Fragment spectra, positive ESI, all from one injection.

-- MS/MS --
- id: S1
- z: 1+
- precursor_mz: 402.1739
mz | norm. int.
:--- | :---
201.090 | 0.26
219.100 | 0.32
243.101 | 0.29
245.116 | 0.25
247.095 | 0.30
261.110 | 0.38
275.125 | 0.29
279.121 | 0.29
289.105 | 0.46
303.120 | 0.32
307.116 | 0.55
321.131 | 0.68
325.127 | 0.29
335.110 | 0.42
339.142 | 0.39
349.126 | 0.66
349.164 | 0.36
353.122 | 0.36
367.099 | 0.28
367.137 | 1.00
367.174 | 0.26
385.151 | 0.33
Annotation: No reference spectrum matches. No formula scored well. tR 287 s.

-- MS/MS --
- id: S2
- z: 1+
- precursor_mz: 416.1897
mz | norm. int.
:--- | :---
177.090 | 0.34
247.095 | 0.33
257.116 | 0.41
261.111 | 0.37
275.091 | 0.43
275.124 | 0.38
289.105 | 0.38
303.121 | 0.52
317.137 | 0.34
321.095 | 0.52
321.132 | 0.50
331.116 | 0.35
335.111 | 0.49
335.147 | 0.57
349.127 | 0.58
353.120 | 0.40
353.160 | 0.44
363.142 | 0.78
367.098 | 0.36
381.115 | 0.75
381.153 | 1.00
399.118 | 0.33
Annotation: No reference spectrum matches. No formula scored well. tR 291 s.

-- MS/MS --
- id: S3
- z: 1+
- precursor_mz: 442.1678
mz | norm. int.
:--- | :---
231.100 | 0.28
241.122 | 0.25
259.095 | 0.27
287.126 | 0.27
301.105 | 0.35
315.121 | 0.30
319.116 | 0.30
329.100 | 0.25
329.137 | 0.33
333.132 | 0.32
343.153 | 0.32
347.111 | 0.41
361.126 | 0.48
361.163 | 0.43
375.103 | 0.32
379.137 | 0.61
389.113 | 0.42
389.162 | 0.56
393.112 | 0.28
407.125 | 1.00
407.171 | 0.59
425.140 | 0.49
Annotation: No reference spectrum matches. No formula scored well. tR 291 s.

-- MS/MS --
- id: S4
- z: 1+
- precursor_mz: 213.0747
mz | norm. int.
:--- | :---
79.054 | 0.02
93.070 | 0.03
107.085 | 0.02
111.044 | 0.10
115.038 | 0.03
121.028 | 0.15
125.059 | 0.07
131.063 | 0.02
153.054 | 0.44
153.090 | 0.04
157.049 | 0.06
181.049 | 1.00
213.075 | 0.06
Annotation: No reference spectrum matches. No formula scored well. By mass alone: 157.049 C7H9O4+, 153.054 C8H9O3+, 125.059 C7H9O2+, 111.044 C6H7O2+. tR 295 s.

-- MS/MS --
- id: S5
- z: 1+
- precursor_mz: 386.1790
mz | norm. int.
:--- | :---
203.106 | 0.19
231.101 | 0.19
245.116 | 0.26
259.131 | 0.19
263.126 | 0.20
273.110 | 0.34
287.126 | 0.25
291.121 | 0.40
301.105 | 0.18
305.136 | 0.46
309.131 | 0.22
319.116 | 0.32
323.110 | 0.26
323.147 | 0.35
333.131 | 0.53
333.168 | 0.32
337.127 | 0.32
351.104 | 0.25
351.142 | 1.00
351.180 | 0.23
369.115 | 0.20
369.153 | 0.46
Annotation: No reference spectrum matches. No formula scored well. tR 305 s.

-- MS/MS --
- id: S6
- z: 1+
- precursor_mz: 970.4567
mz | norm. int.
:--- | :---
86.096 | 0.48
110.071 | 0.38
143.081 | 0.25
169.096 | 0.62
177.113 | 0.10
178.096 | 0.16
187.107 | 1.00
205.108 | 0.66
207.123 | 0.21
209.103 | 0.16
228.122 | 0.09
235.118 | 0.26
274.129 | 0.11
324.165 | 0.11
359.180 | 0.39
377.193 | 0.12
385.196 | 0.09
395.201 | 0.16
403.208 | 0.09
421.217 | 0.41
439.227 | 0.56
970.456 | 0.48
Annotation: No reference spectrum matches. No formula scored well. By mass alone: 169.096 C8H13N2O2+, 143.081 C6H11N2O2+, 110.071 C5H8N3+, 86.096 C5H12N+. tR 309 s.

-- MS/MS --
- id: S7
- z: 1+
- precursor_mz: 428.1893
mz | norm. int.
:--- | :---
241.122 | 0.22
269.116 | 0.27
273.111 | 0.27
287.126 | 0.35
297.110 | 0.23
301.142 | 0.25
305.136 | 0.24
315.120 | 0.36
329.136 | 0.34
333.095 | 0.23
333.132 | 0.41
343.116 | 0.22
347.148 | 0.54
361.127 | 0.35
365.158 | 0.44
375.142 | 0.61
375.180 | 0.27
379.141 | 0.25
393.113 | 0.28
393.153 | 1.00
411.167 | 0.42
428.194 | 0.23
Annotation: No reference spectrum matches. No formula scored well. tR 310 s.

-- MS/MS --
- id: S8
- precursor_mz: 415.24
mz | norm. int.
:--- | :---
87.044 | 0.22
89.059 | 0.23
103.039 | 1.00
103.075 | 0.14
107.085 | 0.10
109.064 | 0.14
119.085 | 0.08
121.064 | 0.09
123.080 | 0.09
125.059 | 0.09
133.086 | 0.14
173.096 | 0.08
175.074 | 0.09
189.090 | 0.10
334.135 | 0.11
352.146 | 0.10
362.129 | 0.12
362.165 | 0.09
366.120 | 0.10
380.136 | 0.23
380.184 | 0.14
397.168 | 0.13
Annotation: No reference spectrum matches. No formula scored well. By mass alone: 133.086 C6H13O3+, 125.059 C7H9O2+, 123.080 C8H11O+, 121.064 C8H9O+, 119.085 C9H11+, 109.064 C7H9O+, 107.085 C8H11+, 103.039 C4H7O3+, 89.059 C4H9O2+, 87.044 C4H7O2+. tR 316 s.

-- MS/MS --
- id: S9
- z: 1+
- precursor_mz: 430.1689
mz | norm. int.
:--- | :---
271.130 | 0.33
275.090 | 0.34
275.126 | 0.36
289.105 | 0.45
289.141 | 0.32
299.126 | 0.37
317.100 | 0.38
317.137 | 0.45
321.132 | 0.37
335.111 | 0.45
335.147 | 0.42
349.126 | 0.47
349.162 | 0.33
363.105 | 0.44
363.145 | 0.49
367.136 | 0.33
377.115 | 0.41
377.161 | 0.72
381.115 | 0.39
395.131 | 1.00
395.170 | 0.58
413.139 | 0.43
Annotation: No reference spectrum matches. No formula scored well. tR 317 s.

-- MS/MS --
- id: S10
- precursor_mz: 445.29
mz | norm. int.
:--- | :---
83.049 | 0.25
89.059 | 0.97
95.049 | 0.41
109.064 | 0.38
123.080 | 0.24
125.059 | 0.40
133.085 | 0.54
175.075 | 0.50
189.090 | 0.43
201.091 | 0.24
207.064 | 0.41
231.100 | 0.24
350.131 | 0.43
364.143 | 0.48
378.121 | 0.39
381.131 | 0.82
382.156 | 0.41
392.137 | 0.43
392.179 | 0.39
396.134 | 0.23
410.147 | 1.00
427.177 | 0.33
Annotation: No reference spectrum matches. No formula scored well. By mass alone: 133.085 C6H13O3+, 125.059 C7H9O2+, 123.080 C8H11O+, 109.064 C7H9O+, 95.049 C6H7O+, 89.059 C4H9O2+, 83.049 C5H7O+. tR 318 s.

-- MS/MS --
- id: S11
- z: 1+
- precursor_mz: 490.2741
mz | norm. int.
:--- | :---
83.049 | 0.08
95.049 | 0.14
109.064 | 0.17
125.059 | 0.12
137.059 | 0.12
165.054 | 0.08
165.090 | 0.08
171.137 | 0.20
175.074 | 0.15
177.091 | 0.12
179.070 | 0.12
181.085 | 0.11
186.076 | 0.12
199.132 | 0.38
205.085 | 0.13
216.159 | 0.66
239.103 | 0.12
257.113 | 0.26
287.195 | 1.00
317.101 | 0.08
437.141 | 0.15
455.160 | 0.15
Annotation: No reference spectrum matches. No formula scored well. By mass alone: 171.137 C10H19O2+, 125.059 C7H9O2+, 109.064 C7H9O+, 95.049 C6H7O+, 83.049 C5H7O+. tR 319 s.

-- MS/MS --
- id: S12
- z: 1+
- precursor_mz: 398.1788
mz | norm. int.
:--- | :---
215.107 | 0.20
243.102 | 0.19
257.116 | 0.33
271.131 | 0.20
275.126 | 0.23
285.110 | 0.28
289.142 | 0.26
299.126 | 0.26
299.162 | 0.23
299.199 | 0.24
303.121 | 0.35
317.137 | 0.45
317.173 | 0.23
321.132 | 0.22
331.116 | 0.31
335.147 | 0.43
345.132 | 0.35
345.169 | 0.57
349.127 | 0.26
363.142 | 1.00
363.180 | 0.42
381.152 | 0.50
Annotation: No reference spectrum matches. No formula scored well. tR 320 s.

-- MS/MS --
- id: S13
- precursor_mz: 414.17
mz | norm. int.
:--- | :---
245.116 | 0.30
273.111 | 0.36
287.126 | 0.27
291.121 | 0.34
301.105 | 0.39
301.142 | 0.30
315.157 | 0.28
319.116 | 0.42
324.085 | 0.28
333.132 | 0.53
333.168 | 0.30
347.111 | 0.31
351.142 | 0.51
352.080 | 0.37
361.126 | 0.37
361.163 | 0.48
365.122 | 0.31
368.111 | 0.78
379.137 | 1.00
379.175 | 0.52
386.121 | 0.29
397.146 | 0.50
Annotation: Reads as metal adduct ion. tR 321 s.

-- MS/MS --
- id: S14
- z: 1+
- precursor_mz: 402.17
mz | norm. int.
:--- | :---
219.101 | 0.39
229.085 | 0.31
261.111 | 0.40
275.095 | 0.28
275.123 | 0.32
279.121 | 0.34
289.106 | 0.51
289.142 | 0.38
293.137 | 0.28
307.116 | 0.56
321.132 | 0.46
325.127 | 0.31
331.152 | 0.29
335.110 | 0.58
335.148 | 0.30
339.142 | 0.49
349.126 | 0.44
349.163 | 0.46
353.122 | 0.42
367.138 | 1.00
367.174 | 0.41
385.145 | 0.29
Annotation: Reads as metal adduct ion. tR 324 s.

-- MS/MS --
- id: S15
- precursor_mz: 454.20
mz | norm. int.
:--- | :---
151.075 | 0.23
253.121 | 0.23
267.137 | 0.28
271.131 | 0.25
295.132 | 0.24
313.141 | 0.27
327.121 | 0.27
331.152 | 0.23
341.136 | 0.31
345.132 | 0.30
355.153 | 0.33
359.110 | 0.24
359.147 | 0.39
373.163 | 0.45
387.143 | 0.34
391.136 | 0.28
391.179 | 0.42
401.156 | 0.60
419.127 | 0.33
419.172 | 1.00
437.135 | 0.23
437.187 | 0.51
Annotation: Reads as calcium adduct ion (CaC17H38N2O7S+). tR 339 s.

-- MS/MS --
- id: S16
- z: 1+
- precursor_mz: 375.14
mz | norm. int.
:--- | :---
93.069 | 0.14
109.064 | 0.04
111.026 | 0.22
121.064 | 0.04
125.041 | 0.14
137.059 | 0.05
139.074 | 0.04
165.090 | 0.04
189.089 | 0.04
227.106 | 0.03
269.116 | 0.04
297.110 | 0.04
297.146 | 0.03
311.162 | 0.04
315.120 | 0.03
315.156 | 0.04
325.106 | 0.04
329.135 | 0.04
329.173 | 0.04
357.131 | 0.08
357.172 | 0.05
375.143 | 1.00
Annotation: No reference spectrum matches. No formula scored well. By mass alone: 109.064 C7H9O+, 93.069 C7H9+. tR 340 s.

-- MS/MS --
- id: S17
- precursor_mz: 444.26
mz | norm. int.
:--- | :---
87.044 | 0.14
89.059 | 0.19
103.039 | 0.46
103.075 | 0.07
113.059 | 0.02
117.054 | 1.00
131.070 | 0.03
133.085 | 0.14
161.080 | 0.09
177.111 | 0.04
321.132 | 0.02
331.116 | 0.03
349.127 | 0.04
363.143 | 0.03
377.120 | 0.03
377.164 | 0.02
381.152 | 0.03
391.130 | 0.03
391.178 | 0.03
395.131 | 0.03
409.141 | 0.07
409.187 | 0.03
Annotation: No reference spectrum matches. No formula scored well. By mass alone: 161.080 C7H13O4+, 133.085 C6H13O3+, 117.054 C5H9O3+, 103.075 C5H11O2+, 103.039 C4H7O3+, 89.059 C4H9O2+, 87.044 C4H7O2+. tR 351 s.

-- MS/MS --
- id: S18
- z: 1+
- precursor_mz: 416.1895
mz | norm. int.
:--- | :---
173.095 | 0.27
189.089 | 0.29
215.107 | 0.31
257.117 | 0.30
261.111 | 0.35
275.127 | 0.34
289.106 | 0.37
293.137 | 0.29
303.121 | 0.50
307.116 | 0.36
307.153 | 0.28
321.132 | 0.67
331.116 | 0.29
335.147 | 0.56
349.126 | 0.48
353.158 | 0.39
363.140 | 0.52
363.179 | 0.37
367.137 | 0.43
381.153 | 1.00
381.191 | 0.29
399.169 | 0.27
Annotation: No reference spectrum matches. No formula scored well. tR 352 s.

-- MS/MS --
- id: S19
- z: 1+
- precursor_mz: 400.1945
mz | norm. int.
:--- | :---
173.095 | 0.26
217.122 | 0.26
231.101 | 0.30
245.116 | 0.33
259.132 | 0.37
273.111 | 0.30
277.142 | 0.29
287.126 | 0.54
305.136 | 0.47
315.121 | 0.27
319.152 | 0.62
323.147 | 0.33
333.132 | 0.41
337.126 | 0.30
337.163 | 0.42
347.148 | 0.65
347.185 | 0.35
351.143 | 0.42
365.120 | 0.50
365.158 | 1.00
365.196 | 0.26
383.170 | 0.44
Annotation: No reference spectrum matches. No formula scored well. tR 353 s.

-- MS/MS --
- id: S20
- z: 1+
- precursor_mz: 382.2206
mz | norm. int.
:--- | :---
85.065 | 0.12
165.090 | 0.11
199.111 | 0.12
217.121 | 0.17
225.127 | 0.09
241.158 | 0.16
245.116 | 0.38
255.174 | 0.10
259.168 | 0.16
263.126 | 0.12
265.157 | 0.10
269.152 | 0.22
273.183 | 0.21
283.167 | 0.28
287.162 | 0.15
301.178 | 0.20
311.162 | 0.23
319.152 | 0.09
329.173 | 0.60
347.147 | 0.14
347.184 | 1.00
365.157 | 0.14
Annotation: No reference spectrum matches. No formula scored well. By mass alone: 85.065 C5H9O+. tR 361 s.

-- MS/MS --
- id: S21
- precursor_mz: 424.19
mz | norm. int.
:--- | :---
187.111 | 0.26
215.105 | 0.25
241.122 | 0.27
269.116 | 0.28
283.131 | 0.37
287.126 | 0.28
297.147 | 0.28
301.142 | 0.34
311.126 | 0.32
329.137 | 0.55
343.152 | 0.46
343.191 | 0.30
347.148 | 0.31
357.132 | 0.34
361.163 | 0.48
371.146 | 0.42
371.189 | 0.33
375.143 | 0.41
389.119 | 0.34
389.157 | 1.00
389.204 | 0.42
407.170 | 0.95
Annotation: Reads as metal adduct ion. A better scan would help confirm this. tR 361 s.

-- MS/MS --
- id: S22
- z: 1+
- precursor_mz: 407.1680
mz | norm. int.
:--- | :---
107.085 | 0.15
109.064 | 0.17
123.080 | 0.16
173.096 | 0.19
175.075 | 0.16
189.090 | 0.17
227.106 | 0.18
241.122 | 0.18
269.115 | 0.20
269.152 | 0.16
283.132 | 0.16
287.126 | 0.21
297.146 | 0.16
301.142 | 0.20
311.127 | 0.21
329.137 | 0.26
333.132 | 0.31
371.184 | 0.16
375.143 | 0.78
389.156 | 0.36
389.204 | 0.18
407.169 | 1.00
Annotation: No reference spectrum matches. No formula scored well. By mass alone: 123.080 C8H11O+, 109.064 C7H9O+, 107.085 C8H11+. tR 363 s.

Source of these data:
Source given for the study: environmental samples
Mass spectrometer: Q Exactive
This injection: extract: solid phase extraction (PPL), methanol; setting: Amazon rain-forest soil; method: C18 reverse phase, positive mode, Q Exactive; material: soil dissolved organic matter
Project: Soil DOM
